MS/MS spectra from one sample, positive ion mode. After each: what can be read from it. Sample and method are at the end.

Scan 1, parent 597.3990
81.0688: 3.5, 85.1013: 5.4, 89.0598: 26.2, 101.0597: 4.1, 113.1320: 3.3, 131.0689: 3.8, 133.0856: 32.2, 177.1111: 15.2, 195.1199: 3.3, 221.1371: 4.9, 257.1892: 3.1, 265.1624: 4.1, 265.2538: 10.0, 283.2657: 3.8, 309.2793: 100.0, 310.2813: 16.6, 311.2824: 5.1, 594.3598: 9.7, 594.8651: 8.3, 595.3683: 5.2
Tentative composition C29H53N6O7+. The call may need more than this one scan. It comes off at 7.0 min.

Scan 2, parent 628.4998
85.1002: 15.8 = C6H13+, 89.0594: 47.6 = C4H9O2+, 99.1150: 8.4, 113.1339: 8.2, 127.1479: 5.2 = C9H19+, 133.0860: 32.6 = C6H13O3+, 177.1106: 22.7 = C8H17O4+, 221.1391: 7.3 = C13H19NO2+•, 257.2447: 9.4, 271.2610: 5.8 = C17H35O2+, 285.2756: 6.1, 301.2726: 9.2 = C18H37O3+, 309.2774: 22.0 = C20H37O2+, 315.2325: 5.4, 567.4447: 26.6 = C30H63O9+ (loss of C2H7NO), 568.4532: 9.8, 611.4694: 31.8 = C32H67O10+ (loss of NH3), 612.4785: 16.4, 625.9352: 11.0, 626.3768: 7.2, 626.4291: 11.5, 628.4995: 100.0 = C32H70NO10+ precursor
[M+NH4]+ of C32H66O10; a weak lead is CCCCCCCCCCCCCCOCCOCCOCCOCCOCCOCCOCCOCCOCCO or something close to it. Class: Organooxygen compounds. Estimated probability 0.50. It comes off at 7.1 min.
Possible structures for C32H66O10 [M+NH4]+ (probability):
- CCCCCCCCCCCCCCOCCOCCOCCOCCOCCOCCOCCOCCOCCO (0.38)
- other (0.62)

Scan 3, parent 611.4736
85.0994: 45.4, 89.0587: 100.0 = C4H9O2+, 113.1320: 17.1 = C8H17+, 127.1506: 26.2, 133.0844: 89.0 = C6H13O3+, 161.1141: 13.1, 169.1958: 18.2, 177.1108: 49.7 = C8H17O4+, 183.2118: 34.1, 221.1380: 22.0 = C10H21O5+, 227.2353: 42.3 = C15H31O+, 271.2636: 57.5, 272.2661: 20.6, 279.1797: 14.1 = C13H27O6+, 309.2780: 50.1 = C20H37O2+, 310.2813: 13.5, 315.2885: 53.5 = C19H39O3+, 316.2953: 14.5, 415.2547: 75.5, 416.2577: 14.8, 429.2724: 14.2, 611.4678: 59.8 = C32H67O10+ precursor
Tentative composition C32H67O10+. A better scan would help confirm this. Estimated probability 0.79. It comes off at 7.0 min.
Possible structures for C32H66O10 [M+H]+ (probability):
- CCCCCCCCCCCCCCOCCOCCOCCOCCOCCOCCOCCOCCOCCO (0.28)
- CC(C)(C)OCCCCCCCCCCCCOCCOCCOCCOCCOCCOCCOCCOCCO (0.08)
- CCCCCCCCCCCOCC(C)OCC(C)OCC(C)OCCOCCOCCOCCOCCOCCO (0.03)
- other (0.61)

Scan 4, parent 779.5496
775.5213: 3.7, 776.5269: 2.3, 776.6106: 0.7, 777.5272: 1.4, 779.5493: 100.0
Tentative composition C39H80NaO13+. Another ion of the same compound would help confirm this. It comes off at 7.1 min.

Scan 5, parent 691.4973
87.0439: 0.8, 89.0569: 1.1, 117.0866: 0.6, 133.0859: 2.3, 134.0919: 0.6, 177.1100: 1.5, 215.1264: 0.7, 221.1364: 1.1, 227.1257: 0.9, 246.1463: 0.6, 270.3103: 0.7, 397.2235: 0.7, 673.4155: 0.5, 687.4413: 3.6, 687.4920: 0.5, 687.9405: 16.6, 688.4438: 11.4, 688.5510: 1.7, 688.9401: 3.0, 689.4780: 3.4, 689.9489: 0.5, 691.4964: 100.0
Small ions: 133.0859 C6H13O3+, 87.0439 C4H7O2+. It comes off at 6.8 min.

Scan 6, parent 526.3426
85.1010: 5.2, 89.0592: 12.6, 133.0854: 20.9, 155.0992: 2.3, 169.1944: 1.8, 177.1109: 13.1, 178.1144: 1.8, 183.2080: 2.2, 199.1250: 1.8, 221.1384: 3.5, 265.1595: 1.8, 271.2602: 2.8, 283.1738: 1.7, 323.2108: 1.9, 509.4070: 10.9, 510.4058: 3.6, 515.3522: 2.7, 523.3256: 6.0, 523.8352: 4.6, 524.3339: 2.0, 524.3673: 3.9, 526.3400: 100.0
Small ions: 169.1944 C12H25+, 133.0854 C6H13O3+, 89.0592 C4H9O2+, 85.1010 C6H13+. Often a marker: 133.0854 (polyethylene glycol unit), 89.0592 (polyethylene glycol unit); isomers are possible. It comes off at 6.8 min.

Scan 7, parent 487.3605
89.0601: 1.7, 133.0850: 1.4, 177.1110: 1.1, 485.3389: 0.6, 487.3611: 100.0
Tentative composition C25H52NaO7+. Estimated probability 0.66. It comes off at 6.7 min.
Possible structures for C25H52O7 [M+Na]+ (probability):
- CCCCCCCCCCCCCOCCOCCOCCOCCOCCOCCO (0.45)
- CCCCCCCCCCCCCCCCOCC(O)COCC(O)COCC(O)CO (0.06)
- other (0.49)

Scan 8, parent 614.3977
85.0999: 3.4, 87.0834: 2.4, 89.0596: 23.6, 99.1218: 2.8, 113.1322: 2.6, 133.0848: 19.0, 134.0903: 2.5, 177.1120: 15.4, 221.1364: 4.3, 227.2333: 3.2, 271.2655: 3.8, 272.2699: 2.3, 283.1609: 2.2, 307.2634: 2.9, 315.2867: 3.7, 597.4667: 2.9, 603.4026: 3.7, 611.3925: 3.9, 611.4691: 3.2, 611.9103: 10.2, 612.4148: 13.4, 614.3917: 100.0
Small ions: 113.1322 C8H17+, 89.0596 C4H9O2+. Often a marker: 89.0596 (polyethylene glycol unit); isomers are possible. It comes off at 6.7 min.

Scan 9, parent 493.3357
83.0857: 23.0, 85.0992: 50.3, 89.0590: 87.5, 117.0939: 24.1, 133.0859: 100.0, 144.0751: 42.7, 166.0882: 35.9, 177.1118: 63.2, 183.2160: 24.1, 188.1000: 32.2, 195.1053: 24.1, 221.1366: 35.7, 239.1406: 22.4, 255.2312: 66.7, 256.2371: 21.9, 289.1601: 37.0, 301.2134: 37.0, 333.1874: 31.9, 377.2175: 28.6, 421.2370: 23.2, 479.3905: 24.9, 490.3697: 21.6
Tentative composition C25H49O9+. A better scan would help confirm this. Some main peaks are unassigned, so the spectrum may be mixed. It comes off at 6.8 min.

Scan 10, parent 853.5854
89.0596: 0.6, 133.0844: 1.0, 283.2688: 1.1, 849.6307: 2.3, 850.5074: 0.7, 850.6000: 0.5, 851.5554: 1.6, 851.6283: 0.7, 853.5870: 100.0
Tentative composition C42H86NaO15+. Another ion of the same compound would help confirm this. It comes off at 7.0 min.

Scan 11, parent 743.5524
85.1028: 8.3, 87.0434: 10.9 = C4H7O2+, 89.0589: 47.8 = C4H9O2+, 90.0622: 9.6, 117.0892: 14.9, 133.0850: 65.2 = C6H13O3+, 175.0962: 9.9 = C8H15O4+, 177.1111: 38.6 = C8H17O4+, 197.2273: 7.1, 221.1387: 10.7, 265.1642: 9.3 = C12H25O6+, 283.2634: 20.9, 285.2779: 17.6 = C18H37O2+, 309.2812: 8.7, 329.3024: 21.7 = C20H41O3+, 353.2158: 8.6 = C16H33O8+, 397.2411: 11.1 = C18H37O9+, 483.3673: 23.7, 484.3729: 9.4, 547.3305: 9.6 = C24H51O13+, 548.3437: 8.1, 743.5522: 100.0 = C38H79O13+ precursor
Likely formula C38H78O13 ([M+H]+, ion C38H79O13+). Class: Organooxygen compounds. Estimated probability 0.77. It comes off at 7.0 min.
Possible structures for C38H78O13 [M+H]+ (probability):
- CCCCCCCCCCCCCCOCCOCCOCCOCCOCCOCCOCCOCCOCCOCCOCCOCCO (0.46)
- other (0.54)

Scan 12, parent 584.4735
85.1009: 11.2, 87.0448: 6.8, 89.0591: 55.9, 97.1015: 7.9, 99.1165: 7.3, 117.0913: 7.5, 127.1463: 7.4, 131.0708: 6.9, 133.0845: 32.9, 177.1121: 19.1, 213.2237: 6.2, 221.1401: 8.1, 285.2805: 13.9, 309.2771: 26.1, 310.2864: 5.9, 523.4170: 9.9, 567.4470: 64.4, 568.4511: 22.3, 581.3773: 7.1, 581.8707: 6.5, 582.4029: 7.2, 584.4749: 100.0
Small ions: 99.1165 C7H15+, 97.1015 C7H13+, 89.0591 C4H9O2+, 85.1009 C6H13+. Often a marker: 89.0591 (polyethylene glycol unit); isomers are possible. It comes off at 7.1 min.

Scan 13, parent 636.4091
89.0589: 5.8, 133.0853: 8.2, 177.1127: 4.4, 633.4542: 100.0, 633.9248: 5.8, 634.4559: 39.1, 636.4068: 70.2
Small ions: 133.0853 C6H13O3+, 89.0589 C4H9O2+. It comes off at 6.7 min.

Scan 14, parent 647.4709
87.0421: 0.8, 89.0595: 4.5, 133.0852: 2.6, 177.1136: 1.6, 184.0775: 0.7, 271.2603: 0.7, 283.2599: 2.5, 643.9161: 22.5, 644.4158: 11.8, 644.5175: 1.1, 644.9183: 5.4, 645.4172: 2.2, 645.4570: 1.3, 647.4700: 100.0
Small ions: 133.0852 C6H13O3+, 89.0595 C4H9O2+. Often a marker: 89.0595 (polyethylene glycol unit); isomers are possible. It comes off at 6.8 min.

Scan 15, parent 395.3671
81.0685: 7.3 = C6H9+, 89.0577: 6.2, 93.0670: 3.2, 95.0852: 2.8 = C7H11+, 109.1012: 6.0 = C8H13+, 111.1148: 3.9, 123.1176: 4.2, 125.1312: 3.6 = C9H17+, 131.0859: 7.3 = C10H11+, 133.0983: 12.2, 135.1165: 4.7 = C10H15+, 145.1012: 15.9 = C11H13+, 147.1157: 8.2 = C11H15+, 148.1189: 3.2, 157.1003: 4.8 = C12H13+, 159.1166: 18.7 = C12H15+, 161.1319: 4.5 = C12H17+, 173.1331: 5.3, 199.1483: 5.3, 213.1629: 3.4 = C16H21+, 255.2122: 2.9, 395.3669: 100.0 = C29H47+ precursor
Composition C29H47+; not identified further. A better scan would help confirm this. Estimated probability 0.95. It comes off at 6.9 min.

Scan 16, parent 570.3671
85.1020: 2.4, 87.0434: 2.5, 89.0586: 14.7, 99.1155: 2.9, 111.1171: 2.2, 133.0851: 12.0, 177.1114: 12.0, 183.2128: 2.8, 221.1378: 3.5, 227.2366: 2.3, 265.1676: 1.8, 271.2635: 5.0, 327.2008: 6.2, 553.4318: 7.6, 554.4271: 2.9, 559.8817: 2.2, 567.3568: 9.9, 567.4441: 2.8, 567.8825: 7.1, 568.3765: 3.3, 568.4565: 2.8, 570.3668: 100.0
Small ions: 133.0851 C6H13O3+, 111.1171 C8H15+, 89.0586 C4H9O2+, 87.0434 C4H7O2+. Often a marker: 133.0851 (polyethylene glycol unit), 89.0586 (polyethylene glycol unit); isomers are possible. It comes off at 6.7 min.

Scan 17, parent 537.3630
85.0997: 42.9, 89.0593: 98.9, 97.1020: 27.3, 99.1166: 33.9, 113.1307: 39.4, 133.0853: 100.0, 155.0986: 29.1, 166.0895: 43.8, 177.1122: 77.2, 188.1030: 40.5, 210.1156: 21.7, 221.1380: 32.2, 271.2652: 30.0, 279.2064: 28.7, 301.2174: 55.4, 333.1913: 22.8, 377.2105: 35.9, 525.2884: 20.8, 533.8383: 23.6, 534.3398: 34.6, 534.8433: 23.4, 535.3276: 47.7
Small ions: 133.0853 C6H13O3+, 99.1166 C7H15+, 89.0593 C4H9O2+. Often a marker: 133.0853 (polyethylene glycol unit), 89.0593 (polyethylene glycol unit); isomers are possible. It comes off at 6.7 min.

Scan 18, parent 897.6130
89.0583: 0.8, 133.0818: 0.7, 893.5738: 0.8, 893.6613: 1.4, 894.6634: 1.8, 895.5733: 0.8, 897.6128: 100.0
Tentative composition C44H90NaO16+. Another ion of the same compound would help confirm this. It comes off at 6.8 min.

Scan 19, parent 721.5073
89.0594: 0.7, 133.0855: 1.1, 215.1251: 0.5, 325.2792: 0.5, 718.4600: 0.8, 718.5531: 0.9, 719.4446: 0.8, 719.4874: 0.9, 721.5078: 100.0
Tentative composition C36H74NaO12+. Another ion of the same compound would help confirm this. It comes off at 6.8 min.

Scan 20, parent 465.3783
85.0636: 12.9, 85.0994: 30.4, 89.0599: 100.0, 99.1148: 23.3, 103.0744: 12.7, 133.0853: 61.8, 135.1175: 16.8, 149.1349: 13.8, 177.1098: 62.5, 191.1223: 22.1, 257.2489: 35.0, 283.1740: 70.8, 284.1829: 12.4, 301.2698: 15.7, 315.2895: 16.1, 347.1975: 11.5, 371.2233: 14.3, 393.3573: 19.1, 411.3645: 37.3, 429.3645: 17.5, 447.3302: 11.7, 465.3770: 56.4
Likely formula C25H52O7 ([M+H]+, ion C25H53O7+). It comes off at 6.7 min.

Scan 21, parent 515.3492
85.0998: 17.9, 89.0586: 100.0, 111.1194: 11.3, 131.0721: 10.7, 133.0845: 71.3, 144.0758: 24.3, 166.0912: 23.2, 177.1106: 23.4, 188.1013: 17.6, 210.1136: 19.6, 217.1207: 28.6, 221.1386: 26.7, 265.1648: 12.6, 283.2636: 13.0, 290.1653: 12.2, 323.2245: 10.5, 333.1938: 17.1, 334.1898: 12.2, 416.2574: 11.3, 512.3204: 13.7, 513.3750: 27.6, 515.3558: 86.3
Small ions: 144.0758 C5H10N3O2+, 89.0586 C4H9O2+. Often a marker: 89.0586 (polyethylene glycol unit); isomers are possible. It comes off at 6.8 min.

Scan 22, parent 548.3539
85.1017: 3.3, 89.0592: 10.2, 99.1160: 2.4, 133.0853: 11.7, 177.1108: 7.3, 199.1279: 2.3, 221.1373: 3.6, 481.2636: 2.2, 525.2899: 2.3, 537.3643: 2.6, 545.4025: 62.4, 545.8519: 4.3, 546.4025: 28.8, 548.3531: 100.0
Small ions: 133.0853 C6H13O3+, 89.0592 C4H9O2+. Often a marker: 133.0853 (polyethylene glycol unit), 89.0592 (polyethylene glycol unit); isomers are possible. It comes off at 6.7 min.
